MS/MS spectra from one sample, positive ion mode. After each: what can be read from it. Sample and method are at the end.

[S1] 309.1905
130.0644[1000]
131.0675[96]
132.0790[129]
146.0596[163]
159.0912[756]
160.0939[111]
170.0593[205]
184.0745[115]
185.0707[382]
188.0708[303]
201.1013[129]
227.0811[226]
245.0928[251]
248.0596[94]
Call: Ion formula C14H29O7+; adduct and structure open. This scan alone may not settle the call. Much of the strong signal is not assigned to this ion. Eluted at 187 s.

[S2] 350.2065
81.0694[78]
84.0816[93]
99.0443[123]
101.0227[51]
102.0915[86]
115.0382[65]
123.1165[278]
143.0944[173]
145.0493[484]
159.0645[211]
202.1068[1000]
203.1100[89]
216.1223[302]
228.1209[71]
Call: Best ion formula, uncertain: C18H28N3O4+. This spectrum alone may not be enough to confirm it. (p = 0.54). Eluted at 189 s.
Annotated peaks: 81.0694 C6H9+; 99.0443 C5H7O2+; 101.0227 C4H5O3+; 102.0915 C5H12NO+; 115.0382 C5H7O3+; 123.1165 C9H15+; 145.0493 C6H9O4+; 159.0645 C7H11O4+; 202.1068 C9H16NO4+; 216.1223 C10H18NO4+

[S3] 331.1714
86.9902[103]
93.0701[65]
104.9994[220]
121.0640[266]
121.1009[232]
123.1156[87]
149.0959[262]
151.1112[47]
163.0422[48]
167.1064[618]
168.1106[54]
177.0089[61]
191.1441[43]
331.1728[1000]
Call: Best ion formula, uncertain: C14H28NaO7+. This ion alone may not settle the call. (p = 0.73). Eluted at 197 s.
Annotated peaks: 93.0701 C7H9+; 121.0640 C8H9O+; 121.1009 C9H13+; 123.1156 C9H15+; 149.0959 C10H13O+; 151.1112 C10H15O+; 167.1064 C10H15O2+; 331.1728 C14H28NaO7+ (precursor)

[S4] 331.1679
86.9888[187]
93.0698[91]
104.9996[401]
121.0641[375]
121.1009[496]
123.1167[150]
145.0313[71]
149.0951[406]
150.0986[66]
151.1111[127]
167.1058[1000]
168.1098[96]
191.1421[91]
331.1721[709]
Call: Small ions: 123.1167 C9H15+, 121.1009 C9H13+, 93.0698 C7H9+. Formula candidates: C15H27N2O4S+ (84% of fragment height); C23H23O2+ (64% of fragment height). Eluted at 199 s.

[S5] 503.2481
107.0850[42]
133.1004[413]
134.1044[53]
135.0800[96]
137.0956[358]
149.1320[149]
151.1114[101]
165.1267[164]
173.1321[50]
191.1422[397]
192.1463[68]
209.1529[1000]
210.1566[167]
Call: Tentatively CC1=C(C=CC(C)OC2OC(COC3OCC(O)C(O)C3O)C(O)C(O)C2O)C(C)(C)CC(=O)C1 or a related isomer (C24H38O11, [M+H]+). (p = 0.51). Eluted at 204 s.
Chance of each structure for C24H38O11 [M+H]+: CC1=C(C=CC(C)OC2OC(COC3OCC(O)C(O)C3O)C(O)C(O)C2O)C(C)(C)CC(=O)C1: 25%; CC1=CC(=O)CC(C)(C)C1C=CC(C)OC1OC(COC2OC(CO)C(O)C2O)C(O)C(O)C1O: 7%; CC1=C(C=CC(C)OC2OC(CO)C(O)C(O)C2OC2OCC(O)(CO)C2O)C(C)(C)CC(=O)C1: 5%; 3-Oxo-alpha-ionol 9-[apiosyl-(1->6)-glucoside], CC1=CC(=O)CC(C)(C)C1C=CC(C)OC1OC(COC2OCC(O)(CO)C2O)C(O)C(O)C1O: 3%; other: 60%
Annotated peaks: 107.0850 C8H11+; 133.1004 C10H13+; 135.0800 C9H11O+; 137.0956 C9H13O+; 149.1320 C11H17+; 151.1114 C10H15O+; 165.1267 C11H17O+; 173.1321 C13H17+; 191.1422 C13H19O+; 209.1529 C13H21O2+

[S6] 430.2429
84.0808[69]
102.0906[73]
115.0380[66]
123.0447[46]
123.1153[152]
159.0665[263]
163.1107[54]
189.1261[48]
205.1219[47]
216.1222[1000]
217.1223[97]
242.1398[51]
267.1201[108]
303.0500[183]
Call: Small ions: 115.0380 C5H7O3+, 84.0808 C5H10N+. Eluted at 204 s.

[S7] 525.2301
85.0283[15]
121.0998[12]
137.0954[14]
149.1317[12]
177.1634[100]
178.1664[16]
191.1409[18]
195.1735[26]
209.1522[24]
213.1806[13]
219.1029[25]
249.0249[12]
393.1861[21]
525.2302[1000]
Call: C24H38NaO11+; most likely C24H38O11 as [M+Na]+. No structure assigned. This scan alone may not settle the call. (p = 0.89). Eluted at 205 s.
Chance of each structure for C24H38O11 [M+Na]+: CC(=O)C=CC1=C(C)CC(OC2OC(COC3OCC(O)(CO)C3O)C(O)C(O)C2O)CC1(C)C: 9%; Eriojaposide A, CC1=CC(=O)CC(C)(C)C1C=CC(C)OC1OC(COC2OCC(O)C(O)C2O)C(O)C(O)C1O: 8%; CC(=O)C=CC1=C(C)C(OC2OC(COC3OC(CO)C(O)C3O)C(O)C(O)C2O)CCC1(C)C: 3%; other: 80%
Annotated peaks: 85.0283 C4H5O2+; 121.0998 C9H13+; 137.0954 C9H13O+; 149.1317 C11H17+; 177.1634 C13H21+; 191.1409 C11H20NaO+; 195.1735 C13H23O+; 209.1522 C13H21O2+; 393.1861 C19H30NaO7+; 525.2302 C24H38NaO11+ (precursor)

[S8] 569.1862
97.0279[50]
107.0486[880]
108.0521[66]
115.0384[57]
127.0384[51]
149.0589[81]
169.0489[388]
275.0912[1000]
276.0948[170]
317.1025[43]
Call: C26H33O14+; most likely C26H32O14 as [M+H]+. No structure assigned. (p = 1.00). Eluted at 207 s.
Chance of each structure for C26H32O14 [M+H]+: O=C(CCc1ccc(O)cc1)c1c(O)cc(O)cc1OC1OC(COC2OCC(O)C(O)C2O)C(O)C(O)C1O: 30%; Phloretin xylosyl-galactoside, O=C(CCc1ccc(O)cc1)c1c(O)cc(O)cc1OC1OC(CO)C(O)C(O)C1OC1OC(CO)C(O)C1O: 4%; other: 66%
Annotated peaks: 97.0279 C5H5O2+; 107.0486 C7H7O+; 115.0384 C5H7O3+; 127.0384 C6H7O3+; 149.0589 C9H9O2+; 169.0489 C8H9O4+; 275.0912 C15H15O5+; 317.1025 C17H17O6+

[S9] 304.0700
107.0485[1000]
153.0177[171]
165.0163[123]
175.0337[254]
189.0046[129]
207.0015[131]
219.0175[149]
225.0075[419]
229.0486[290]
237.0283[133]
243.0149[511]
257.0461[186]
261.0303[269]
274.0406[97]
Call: Probably not a sample metabolite as such: calcium adduct ion, CaC10H18NO7+. (p = 0.62). Eluted at 207 s.

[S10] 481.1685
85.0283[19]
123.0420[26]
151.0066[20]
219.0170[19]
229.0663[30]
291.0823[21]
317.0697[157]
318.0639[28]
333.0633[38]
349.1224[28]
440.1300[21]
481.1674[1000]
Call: Best ion formula, uncertain: C21H30NaO11+. This scan alone may not settle the call. Eluted at 212 s.

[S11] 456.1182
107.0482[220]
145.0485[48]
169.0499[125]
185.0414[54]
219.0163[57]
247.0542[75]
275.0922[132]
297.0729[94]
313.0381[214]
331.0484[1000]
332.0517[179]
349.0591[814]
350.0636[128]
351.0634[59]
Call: No annotation. Eluted at 217 s.

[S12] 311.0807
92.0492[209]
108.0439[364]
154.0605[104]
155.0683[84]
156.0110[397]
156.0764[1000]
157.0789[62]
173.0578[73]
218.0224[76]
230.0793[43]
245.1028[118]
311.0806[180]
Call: Likely Sulfadimethoxine, COc1cc(NS(=O)(=O)c2ccc(N)cc2)nc(OC)n1 (C12H14N4O4S, [M+H]+). (p = 0.79). Eluted at 231 s.
Chance of each structure for C12H14N4O4S [M+H]+: Sulfadimethoxine, COc1cc(NS(=O)(=O)c2ccc(N)cc2)nc(OC)n1: 79%; sulphamoprine, COc1cc(OC)nc(NS(=O)(=O)c2ccc(N)cc2)n1: 9%; Sulfadoxine, COc1ncnc(NS(=O)(=O)c2ccc(N)cc2)c1OC: 5%; other: 7%
Annotated peaks: 92.0492 C6H6N+ (*c1ccc(N)cc1); 108.0439 C6H6NO+; 154.0605 C6H8N3O2+ (*Nc1cc(OC)nc(OC)n1); 156.0110 C6H6NO2S+ (*S(=O)(=O)c1ccc(N)cc1); 156.0764 C6H10N3O2+ (*Nc1cc(OC)nc(OC)n1); 218.0224 C6H8N3O4S+ (*S(=O)(=O)Nc1cc(OC)nc(OC)n1); 245.1028 C12H13N4O2+; 311.0806 C12H15N4O4S+ (precursor)

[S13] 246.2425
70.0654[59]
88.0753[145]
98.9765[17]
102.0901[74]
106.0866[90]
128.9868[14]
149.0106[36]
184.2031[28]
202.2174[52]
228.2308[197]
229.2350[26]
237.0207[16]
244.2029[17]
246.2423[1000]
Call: Ion formula C14H32NO2+; adduct and structure open. This scan alone may not settle the call. (p = 0.98). Eluted at 270 s.
Annotated peaks: 228.2308 C14H30NO+; 246.2423 C14H32NO2+ (precursor)

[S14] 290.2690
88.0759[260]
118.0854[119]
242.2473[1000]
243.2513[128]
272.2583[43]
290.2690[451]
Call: Best ion formula, uncertain: C16H36NO3+. (p = 0.50). Eluted at 317 s.
Chance of each structure for C16H36NO3 [M]+: dodecyl-hydroxy-bis(2-hydroxyethyl)azanium, CCCCCCCCCCCC[N+](O)(CCO)CCO: 43%; other: 57%
Annotated peaks: 88.0759 C4H10NO+; 118.0854 C5H12NO2+; 242.2473 C15H32NO+; 272.2583 C16H34NO2+; 290.2690 C16H36NO3+ (precursor)

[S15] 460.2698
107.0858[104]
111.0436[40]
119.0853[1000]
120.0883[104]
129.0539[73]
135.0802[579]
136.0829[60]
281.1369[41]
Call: Small ions: 135.0802 C9H11O+, 119.0853 C9H11+, 107.0858 C8H11+. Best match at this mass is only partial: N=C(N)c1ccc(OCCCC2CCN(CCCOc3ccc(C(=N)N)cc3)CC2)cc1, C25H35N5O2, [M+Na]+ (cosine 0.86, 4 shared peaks). Eluted at 348 s.

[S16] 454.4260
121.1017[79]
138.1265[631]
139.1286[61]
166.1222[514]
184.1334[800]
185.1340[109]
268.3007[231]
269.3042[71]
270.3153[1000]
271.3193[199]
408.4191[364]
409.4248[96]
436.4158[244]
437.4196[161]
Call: Tentatively 10-(octadecylamino)-10-oxodecanoic acid, CCCCCCCCCCCCCCCCCCNC(=O)CCCCCCCCC(=O)O or a related isomer (C28H55NO3, [M+H]+). (p = 0.69). Eluted at 553 s.
Chance of each structure for C28H55NO3 [M+H]+: 10-(octadecylamino)-10-oxodecanoic acid, CCCCCCCCCCCCCCCCCCNC(=O)CCCCCCCCC(=O)O: 69%; other: 31%
Annotated peaks: 121.1017 C9H13+; 138.1265 C9H16N+; 166.1222 C10H16NO+; 184.1334 C10H18NO2+; 270.3153 C18H40N+; 408.4191 C27H54NO+

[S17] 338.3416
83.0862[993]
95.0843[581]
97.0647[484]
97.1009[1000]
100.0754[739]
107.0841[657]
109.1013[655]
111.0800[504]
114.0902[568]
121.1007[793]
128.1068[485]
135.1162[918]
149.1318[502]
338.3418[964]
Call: C22H44NO+; most likely C22H43NO as [M+H]+. No structure assigned. Likely class: Fatty Acyls. (p = 0.97). Eluted at 555 s.
Annotated peaks: 83.0862 C6H11+; 95.0843 C7H11+; 97.0647 C6H9O+; 97.1009 C7H13+; 100.0754 C5H10NO+; 109.1013 C8H13+; 111.0800 C7H11O+; 114.0902 C6H12NO+; 121.1007 C9H13+; 128.1068 C7H14NO+; 135.1162 C10H15+; 149.1318 C11H17+; 338.3418 C22H44NO+ (precursor)

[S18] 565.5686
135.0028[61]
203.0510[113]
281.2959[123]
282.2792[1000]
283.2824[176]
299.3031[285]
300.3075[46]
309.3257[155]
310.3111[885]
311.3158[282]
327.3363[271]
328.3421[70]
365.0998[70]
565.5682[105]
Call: Best ion formula, uncertain: C36H73N2O2+. This spectrum alone may not be enough to confirm it. Eluted at 589 s.

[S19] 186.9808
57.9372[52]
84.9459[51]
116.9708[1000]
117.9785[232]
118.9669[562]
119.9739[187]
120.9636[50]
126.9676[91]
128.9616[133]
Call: Likely inorganic or metal-containing ion. (p = 0.80). Eluted at 608 s.

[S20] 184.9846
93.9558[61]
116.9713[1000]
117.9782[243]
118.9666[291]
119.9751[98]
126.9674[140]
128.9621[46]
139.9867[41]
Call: Likely inorganic or metal-containing ion. (p = 0.80). Eluted at 609 s.

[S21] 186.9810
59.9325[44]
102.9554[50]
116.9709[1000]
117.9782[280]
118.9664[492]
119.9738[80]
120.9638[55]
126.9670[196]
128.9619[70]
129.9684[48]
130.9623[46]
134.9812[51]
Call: Likely inorganic or metal-containing ion. (p = 0.80). Eluted at 643 s.

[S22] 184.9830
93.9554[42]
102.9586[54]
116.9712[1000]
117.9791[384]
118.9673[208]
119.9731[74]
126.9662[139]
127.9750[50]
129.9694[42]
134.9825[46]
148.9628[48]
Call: Likely inorganic or metal-containing ion. (p = 0.80). Eluted at 645 s.

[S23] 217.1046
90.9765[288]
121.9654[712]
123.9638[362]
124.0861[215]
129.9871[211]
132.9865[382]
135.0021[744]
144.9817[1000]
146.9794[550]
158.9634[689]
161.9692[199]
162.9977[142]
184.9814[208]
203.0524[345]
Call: Small ions: 124.0861 C6H10N3+. Eluted at 666 s.

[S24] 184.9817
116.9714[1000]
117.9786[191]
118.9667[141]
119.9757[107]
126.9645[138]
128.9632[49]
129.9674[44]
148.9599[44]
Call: Likely inorganic or metal-containing ion. (p = 0.80). Eluted at 676 s.

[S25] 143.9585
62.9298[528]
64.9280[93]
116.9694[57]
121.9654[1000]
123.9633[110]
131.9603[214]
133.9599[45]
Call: Likely inorganic or metal-containing ion. (p = 0.80). Eluted at 679 s.

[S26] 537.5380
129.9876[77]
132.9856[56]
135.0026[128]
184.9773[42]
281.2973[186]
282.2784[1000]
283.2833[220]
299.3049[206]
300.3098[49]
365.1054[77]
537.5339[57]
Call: C34H69N2O2+; most likely C34H68N2O2 as [M+H]+. No structure assigned. Likely class: Fatty Acyls. (p = 0.87). Eluted at 688 s.
Chance of each structure for C34H68N2O2 [M+H]+: N-[2-(hexadecanoylamino)ethyl]hexadecanamide, CCCCCCCCCCCCCCCC(=O)NCCNC(=O)CCCCCCCCCCCCCCC: 54%; other: 46%
Annotated peaks: 282.2784 C18H36NO+; 299.3049 C18H39N2O+; 537.5339 C34H69N2O2+ (precursor)

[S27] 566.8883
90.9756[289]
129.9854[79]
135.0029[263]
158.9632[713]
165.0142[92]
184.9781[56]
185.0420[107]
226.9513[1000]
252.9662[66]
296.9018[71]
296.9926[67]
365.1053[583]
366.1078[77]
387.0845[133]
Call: Likely inorganic or metal-containing ion. This scan alone may not settle the call. (p = 0.78). Eluted at 725 s.

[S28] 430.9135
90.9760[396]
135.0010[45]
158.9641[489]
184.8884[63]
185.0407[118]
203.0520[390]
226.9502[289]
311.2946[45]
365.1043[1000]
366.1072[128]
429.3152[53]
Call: Probably not a sample metabolite as such: salt cluster ion, C6O6F9Na4+. (p = 0.81). Eluted at 726 s.

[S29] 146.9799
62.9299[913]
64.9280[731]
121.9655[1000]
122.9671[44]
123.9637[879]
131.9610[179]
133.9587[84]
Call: Likely inorganic or metal-containing ion. (p = 0.80). Eluted at 728 s.

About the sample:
Source given for the study: food metagenome
Mass spectrometer: maXis
Study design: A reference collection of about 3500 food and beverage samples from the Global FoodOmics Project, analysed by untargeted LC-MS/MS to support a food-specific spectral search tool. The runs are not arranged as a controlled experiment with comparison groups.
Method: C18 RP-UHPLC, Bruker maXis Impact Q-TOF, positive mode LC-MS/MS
Extract: ethanol
Material: food and beverage
Title: Global Foodomics dataset 3500
Keywords: food
